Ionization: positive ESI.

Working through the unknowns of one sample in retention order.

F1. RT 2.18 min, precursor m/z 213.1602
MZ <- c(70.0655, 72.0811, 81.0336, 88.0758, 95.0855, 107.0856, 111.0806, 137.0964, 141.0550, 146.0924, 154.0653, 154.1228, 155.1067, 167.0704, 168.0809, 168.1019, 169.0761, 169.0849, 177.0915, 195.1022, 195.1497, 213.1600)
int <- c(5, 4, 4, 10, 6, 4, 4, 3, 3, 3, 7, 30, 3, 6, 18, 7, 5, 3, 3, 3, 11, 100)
label <- c("C4H8N+", "C4H10N+", "C5H5O+", "C4H10NO+", "C7H11+", "C8H11+", "C7H11O+", "C9H13O+ loss of C2H8N2O", NA, NA, NA, "C9H16NO+ loss of C2H5NO", "C9H15O2+ loss of C2H6N2", NA, NA, "C9H14NO2+ loss of C2H7N", NA, NA, NA, NA, "C11H19N2O+ loss of H2O", "precursor")
Annotation: Ion formula probably C11H21N2O2+. Another ion of the same compound would help confirm this. Confidence 0.61.

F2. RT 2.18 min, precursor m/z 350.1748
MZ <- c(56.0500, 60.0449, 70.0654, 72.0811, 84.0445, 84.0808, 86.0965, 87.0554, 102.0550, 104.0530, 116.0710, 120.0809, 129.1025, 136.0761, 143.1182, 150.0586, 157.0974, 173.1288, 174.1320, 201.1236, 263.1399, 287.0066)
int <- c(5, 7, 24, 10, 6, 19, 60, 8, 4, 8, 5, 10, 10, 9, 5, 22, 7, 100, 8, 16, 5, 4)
label <- c("C3H6N+", "C2H6NO+", "C4H8N+", "C4H10N+", "C4H6NO+", "C5H10N+", "C5H12N+", "C3H7N2O+", "C4H8NO2+", "C4H10NS+", "C5H10NO2+", "C8H10N+", "C6H13N2O+", "C8H10NO+", "C7H15N2O+", "C5H12NO2S+", "C7H13N2O2+", "C8H17N2O2+", NA, "C9H17N2O3+", "C14H19N2O3+ loss of H9NO2S", NA)
Annotation: Likely formula C14H27N3O5S ([M+H]+, ion C14H28N3O5S+). Confidence 0.98.
Possible structures for C14H27N3O5S [M+H]+ (probability): Ser-Ile-Met, CCC(C)C(NC(=O)C(N)CO)C(=O)NC(CCSC)C(=O)O (0.30) | Ser-Leu-Met, CSCCC(NC(=O)C(CC(C)C)NC(=O)C(N)CO)C(=O)O (0.16) | something else (0.54)

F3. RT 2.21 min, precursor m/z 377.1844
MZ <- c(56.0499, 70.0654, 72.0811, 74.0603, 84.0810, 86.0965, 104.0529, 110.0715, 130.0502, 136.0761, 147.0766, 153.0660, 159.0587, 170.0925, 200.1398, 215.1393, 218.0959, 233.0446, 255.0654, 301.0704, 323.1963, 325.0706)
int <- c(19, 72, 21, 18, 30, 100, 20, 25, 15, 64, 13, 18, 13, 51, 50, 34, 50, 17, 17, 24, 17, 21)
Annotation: Small ions: 170.0925 C7H12N3O2+, 153.0660 C7H9N2O2+, 147.0766 C5H11N2O3+, 136.0761 C8H10NO+, 130.0502 C5H8NO3+, 110.0715 C5H8N3+, 86.0965 C5H12N+, 84.0810 C5H10N+, 74.0603 C3H8NO+, 72.0811 C4H10N+, 70.0654 C4H8N+, 56.0499 C3H6N+. Often a marker: 136.0761 (tyrosine immonium), 110.0715 (histidine immonium), 86.0965 (leucine or isoleucine immonium); isomers are possible. No formula scored well. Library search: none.

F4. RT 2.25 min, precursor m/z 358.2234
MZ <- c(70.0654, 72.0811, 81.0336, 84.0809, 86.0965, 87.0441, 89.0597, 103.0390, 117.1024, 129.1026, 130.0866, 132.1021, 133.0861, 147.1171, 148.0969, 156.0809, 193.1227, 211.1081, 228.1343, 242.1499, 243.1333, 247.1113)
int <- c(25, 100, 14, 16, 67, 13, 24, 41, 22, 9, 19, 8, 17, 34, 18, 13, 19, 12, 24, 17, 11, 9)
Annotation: Small ions: 156.0809 C11H10N+, 148.0969 C6H14NO3+, 147.1171 C11H15+, 133.0861 C6H13O3+, 132.1021 C6H14NO2+, 130.0866 C6H12NO2+, 129.1026 C6H13N2O+, 117.1024 C5H13N2O+, 103.0390 C4H7O3+, 89.0597 C4H9O2+, 87.0441 C4H7O2+, 86.0965 C5H12N+, 84.0809 C5H10N+, 81.0336 C5H5O+, 72.0811 C4H10N+, 70.0654 C4H8N+. Often a marker: 133.0861 (polyethylene glycol unit), 89.0597 (polyethylene glycol unit), 86.0965 (leucine or isoleucine immonium); isomers are possible. Ranked ion formulas (unconfirmed): C18H32NO6+ 0.09. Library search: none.

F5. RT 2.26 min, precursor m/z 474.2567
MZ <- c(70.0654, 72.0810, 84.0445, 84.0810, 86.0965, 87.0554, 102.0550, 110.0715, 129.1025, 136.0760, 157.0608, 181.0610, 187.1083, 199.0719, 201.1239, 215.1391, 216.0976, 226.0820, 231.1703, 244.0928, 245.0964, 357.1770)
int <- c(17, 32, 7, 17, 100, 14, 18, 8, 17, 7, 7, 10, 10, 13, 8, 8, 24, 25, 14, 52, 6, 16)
label <- c("C4H8N+", "C4H10N+", "C4H6NO+", "C5H10N+", "C5H12N+", "C3H7N2O+", "C4H8NO2+", "C5H8N3+", "C6H13N2O+", "C8H10NO+", "C6H9N2O3+", "C8H9N2O3+", "C8H15N2O3+", "C8H11N2O4+", "C9H17N2O3+", "C10H19N2O3+", "C8H14N3O4+", "C9H12N3O4+", "C11H23N2O3+", "C9H14N3O5+", NA, "C15H25N4O6+")
Annotation: Likely formula C20H35N5O8 ([M+H]+, ion C20H36N5O8+). This scan alone may not settle the call. Confidence 0.71.

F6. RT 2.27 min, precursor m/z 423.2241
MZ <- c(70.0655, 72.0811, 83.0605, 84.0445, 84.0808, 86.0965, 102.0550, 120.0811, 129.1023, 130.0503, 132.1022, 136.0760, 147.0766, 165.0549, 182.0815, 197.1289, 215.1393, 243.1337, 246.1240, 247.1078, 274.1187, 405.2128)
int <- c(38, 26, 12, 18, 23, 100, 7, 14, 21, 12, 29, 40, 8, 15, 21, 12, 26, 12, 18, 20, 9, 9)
label <- c("C4H8N+", "C4H10N+", "C4H7N2+", "C4H6NO+", "C5H10N+", "C5H12N+", "C4H8NO2+", "C8H10N+", "C6H13N2O+", "C5H8NO3+", "C6H14NO2+", "C8H10NO+", "C5H11N2O3+", "C9H9O3+", "C9H12NO3+", "C10H17N2O2+", "C10H19N2O3+", "C11H19N2O4+", "C13H16N3O2+", "C13H15N2O3+", "C14H16N3O3+", "C20H29N4O5+ loss of H2O")
Annotation: [M+H]+ of C20H30N4O6; a weak lead is Gln-Tyr-Ile, CCC(C)C(NC(=O)C(Cc1ccc(O)cc1)NC(=O)C(N)CCC(N)=O)C(=O)O or something close to it. Confidence 0.51.
Possible structures for C20H30N4O6 [M+H]+ (probability): Gln-Tyr-Leu, CC(C)CC(NC(=O)C(Cc1ccc(O)cc1)NC(=O)C(N)CCC(N)=O)C(=O)O (0.17) | Gln-Tyr-Ile, CCC(C)C(NC(=O)C(Cc1ccc(O)cc1)NC(=O)C(N)CCC(N)=O)C(=O)O (0.14) | something else (0.69)

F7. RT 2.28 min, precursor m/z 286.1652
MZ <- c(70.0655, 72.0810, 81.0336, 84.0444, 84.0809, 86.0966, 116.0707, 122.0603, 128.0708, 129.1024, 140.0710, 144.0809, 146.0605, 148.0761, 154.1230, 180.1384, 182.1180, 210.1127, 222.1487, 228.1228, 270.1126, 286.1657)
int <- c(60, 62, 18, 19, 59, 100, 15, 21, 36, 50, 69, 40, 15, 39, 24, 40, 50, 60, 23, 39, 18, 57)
label <- c("C4H8N+", "C4H10N+", "C5H5O+", "C4H6NO+", "C5H10N+", "C5H12N+", "C5H10NO2+", "C7H8NO+", "C6H10NO2+", NA, "C7H10NO2+", "C10H10N+", "C9H8NO+", "C9H10NO+", "C9H16NO+", "C11H18NO+", "C10H16NO2+", "C11H16NO3+ loss of C3H8O2", "C13H20NO2+ loss of CH2O2 + H2O", "C11H18NO4+ loss of C3H6O", NA, "precursor")
Annotation: Ion formula probably C14H24NO5+. Confidence 0.53.
Possible structures for C14H23NO5 [M+H]+ (probability): 1-Tert-butyl 4-ethyl 5-oxoazepane-1,4-dicarboxylate, CCOC(=O)C1CCN(C(=O)OC(C)(C)C)CCC1=O (0.19) | something else (0.81)

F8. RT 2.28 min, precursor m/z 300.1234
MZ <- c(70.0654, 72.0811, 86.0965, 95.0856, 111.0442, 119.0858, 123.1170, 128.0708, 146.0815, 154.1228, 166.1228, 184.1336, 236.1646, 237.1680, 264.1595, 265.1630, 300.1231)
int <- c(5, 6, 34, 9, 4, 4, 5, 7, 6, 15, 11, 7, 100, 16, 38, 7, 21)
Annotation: Ion formula probably C17H18NO4+. This scan alone may not settle the call.
